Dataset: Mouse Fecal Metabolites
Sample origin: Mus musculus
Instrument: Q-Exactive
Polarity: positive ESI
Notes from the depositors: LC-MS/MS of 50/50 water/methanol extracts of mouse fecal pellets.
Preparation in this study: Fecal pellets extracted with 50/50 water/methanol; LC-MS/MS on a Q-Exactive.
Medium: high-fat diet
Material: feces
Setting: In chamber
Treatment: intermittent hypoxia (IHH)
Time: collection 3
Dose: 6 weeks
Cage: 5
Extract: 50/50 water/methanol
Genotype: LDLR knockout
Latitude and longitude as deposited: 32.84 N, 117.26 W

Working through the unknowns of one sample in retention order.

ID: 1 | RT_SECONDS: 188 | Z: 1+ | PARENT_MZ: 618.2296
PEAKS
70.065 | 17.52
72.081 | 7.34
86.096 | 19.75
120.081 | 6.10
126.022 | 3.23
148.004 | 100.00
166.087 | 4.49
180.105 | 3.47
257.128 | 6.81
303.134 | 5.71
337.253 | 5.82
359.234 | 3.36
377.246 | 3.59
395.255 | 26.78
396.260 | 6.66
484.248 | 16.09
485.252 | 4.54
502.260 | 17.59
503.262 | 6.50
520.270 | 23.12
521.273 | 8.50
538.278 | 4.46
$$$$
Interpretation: Low-mass fragments fit 86.096 C5H12N+, 72.081 C4H10N+, 70.065 C4H8N+. Possible markers: 86.096 (leucine or isoleucine immonium), 70.065 (proline immonium).

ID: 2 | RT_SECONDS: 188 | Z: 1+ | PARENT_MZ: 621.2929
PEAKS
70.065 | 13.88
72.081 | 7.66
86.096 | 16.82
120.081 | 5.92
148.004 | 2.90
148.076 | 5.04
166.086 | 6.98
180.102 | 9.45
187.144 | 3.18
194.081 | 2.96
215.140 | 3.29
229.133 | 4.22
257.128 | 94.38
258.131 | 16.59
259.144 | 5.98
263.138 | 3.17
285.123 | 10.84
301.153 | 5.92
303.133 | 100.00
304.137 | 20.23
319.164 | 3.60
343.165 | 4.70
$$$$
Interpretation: Ion C33H41N4O8+, likely [M+H]+ of C33H40N4O8; structure open. A better scan would help confirm this. Estimated probability 0.78.

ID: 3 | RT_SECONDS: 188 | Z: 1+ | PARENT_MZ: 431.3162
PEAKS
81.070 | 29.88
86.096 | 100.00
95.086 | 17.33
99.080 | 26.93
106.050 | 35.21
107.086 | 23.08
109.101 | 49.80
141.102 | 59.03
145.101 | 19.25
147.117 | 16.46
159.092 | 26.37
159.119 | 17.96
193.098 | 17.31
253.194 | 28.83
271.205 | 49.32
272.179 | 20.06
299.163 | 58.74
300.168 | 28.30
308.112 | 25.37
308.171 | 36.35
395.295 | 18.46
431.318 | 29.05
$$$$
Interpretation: Neutral losses: 2 H2O to 395.295. Low-mass fragments fit 109.101 C8H13+, 106.050 C3H8NO3+, 86.096 C5H12N+. Possible markers: 86.096 (leucine or isoleucine immonium).

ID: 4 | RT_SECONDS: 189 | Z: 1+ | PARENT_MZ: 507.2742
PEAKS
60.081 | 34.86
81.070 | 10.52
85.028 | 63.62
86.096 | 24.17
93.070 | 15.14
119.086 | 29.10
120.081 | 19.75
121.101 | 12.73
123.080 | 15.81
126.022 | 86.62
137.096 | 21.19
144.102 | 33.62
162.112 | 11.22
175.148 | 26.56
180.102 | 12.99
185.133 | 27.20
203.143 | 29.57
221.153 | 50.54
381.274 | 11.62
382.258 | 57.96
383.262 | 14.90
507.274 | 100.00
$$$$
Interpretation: Fragment formulas: 382.258 C21H36NO5+, 221.153 C14H21O2+, 126.022 C2H8NO3S+, 85.028 C4H5O2+. Ion C23H43N2O8S+, likely [M+H]+ of C23H42N2O8S; structure open. Estimated probability 0.78.
Possible structures for C23H42N2O8S [M+H]+ (probability): C[N+](C)(C)CC(CC(=O)[O-])OC(=O)CCCCCCCC=CCCCC(=O)NCCS(=O)(=O)O (in silico), p=11%; none of these, p=89%

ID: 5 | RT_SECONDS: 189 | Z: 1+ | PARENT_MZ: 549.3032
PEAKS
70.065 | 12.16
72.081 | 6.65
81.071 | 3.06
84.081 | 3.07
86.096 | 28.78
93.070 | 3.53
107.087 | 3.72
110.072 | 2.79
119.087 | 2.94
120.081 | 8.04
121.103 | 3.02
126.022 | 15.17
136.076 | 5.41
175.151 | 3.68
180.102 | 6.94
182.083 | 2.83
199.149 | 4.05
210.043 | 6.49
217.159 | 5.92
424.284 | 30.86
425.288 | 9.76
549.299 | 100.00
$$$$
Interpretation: Low-mass fragments fit 120.081 C8H10N+, 86.096 C5H12N+, 70.065 C4H8N+. Possible markers: 120.081 (phenylalanine immonium), 86.096 (leucine or isoleucine immonium), 70.065 (proline immonium).

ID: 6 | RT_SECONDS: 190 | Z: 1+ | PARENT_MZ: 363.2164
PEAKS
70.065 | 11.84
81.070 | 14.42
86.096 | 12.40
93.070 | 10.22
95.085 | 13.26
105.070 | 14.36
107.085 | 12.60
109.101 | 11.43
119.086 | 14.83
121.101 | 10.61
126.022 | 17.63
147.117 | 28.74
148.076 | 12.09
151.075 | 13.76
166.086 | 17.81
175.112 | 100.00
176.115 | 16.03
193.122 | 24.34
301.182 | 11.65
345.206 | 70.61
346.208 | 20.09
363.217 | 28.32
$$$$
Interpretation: Neutral losses: H2O to 345.206. Low-mass fragments fit 147.117 C11H15+, 119.086 C9H11+, 81.070 C6H9+.

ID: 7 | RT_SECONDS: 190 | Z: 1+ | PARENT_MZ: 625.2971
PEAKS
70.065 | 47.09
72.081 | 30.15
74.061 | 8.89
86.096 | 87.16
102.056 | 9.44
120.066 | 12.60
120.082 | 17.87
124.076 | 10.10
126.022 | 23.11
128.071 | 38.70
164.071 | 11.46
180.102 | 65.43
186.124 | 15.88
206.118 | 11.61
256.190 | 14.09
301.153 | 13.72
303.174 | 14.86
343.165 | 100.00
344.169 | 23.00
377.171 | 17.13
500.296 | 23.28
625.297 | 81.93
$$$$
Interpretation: Low-mass fragments fit 86.096 C5H12N+, 72.081 C4H10N+, 70.065 C4H8N+. Possible markers: 86.096 (leucine or isoleucine immonium), 70.065 (proline immonium).

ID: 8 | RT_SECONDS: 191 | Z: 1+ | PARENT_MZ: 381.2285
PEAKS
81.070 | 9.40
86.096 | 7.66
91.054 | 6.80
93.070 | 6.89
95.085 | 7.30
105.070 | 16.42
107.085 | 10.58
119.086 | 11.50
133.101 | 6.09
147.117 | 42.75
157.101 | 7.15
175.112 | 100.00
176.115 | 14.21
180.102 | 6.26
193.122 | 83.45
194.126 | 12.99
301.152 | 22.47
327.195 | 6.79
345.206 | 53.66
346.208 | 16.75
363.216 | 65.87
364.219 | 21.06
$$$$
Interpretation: Ion C21H33O6+, likely [M+H]+ of C21H32O6; structure open. Estimated probability 0.74.
